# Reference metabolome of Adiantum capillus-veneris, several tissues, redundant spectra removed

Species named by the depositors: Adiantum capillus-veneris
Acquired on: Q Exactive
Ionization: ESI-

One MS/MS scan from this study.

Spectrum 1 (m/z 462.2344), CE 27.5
61.9883 100
59.0138 79 C2H3O2-
283.1908 31
239.2017 25 C15H27O2-
71.0138 16 C3H3O2-
89.0245 12 C3H5O3-
113.0247 8 C5H5O3-
101.0243 7 C4H5O3-
85.0295 6 C4H5O2-
60.0170 5
221.1903 5
119.0352 5 C4H7O4-
402.2495 4
Annotation: Ion formula probably C21H36NO10-. Confidence 0.83.
